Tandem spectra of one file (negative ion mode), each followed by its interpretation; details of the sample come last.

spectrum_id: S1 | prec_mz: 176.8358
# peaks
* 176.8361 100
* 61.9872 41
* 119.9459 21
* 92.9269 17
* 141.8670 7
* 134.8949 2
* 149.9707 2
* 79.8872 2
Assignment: Reads as inorganic or metal-containing ion. Estimated probability 0.80. Retention time: 438 s. Collision energy 40.

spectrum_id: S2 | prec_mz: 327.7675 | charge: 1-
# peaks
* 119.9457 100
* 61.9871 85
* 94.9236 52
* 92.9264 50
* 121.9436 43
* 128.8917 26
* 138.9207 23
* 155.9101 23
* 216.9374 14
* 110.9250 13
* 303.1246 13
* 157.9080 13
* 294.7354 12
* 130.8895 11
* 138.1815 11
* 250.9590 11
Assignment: Reads as inorganic or metal-containing ion. Estimated probability 0.80. Retention time: 438 s. Collision energy 40.

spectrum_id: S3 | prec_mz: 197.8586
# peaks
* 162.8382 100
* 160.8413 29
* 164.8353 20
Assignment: Reads as inorganic or metal-containing ion. Estimated probability 0.80. The spectrum may be mixed. Retention time: 438 s. Collision energy 40.

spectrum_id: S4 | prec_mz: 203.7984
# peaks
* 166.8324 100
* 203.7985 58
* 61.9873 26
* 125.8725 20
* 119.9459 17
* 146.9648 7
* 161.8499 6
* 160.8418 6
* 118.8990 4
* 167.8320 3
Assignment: Reads as inorganic or metal-containing ion. Estimated probability 0.80. Retention time: 438 s. Collision energy 40.

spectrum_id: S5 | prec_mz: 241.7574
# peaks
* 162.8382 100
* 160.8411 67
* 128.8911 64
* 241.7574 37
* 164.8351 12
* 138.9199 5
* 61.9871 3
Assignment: Reads as inorganic or metal-containing ion. Estimated probability 0.80. Retention time: 439 s. Collision energy 40.

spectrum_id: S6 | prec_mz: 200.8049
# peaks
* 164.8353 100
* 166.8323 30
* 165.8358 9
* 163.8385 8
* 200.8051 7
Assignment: Reads as inorganic or metal-containing ion. Estimated probability 0.80. Retention time: 439 s. Collision energy 40.

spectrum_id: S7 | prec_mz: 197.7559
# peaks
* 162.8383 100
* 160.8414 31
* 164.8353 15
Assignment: Reads as inorganic or metal-containing ion. Estimated probability 0.80. The spectrum may be mixed. Retention time: 439 s. Collision energy 40.

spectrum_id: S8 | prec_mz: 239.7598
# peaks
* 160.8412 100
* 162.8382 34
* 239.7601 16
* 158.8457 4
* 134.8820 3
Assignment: Reads as inorganic or metal-containing ion. Estimated probability 0.80. Retention time: 439 s. Collision energy 40.

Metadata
Organism: Homo sapiens
Instrument: Thermo Q Exactive HF-X Orbitrap
Preparation in this study: Cells quenched in liquid nitrogen, ground and extracted with methanol:water 4:1 with internal standards, ultrasonicated, centrifuged; reversed-phase UPLC (HSS T3) with Q Exactive HF-X, positive and negative ion modes.
Sample: material: gastric cancer cells; strain: SNU-668 Erastin-resistant; method: negative ion mode; genotype: non-targeting control shRNA; sample source: NC2
Project: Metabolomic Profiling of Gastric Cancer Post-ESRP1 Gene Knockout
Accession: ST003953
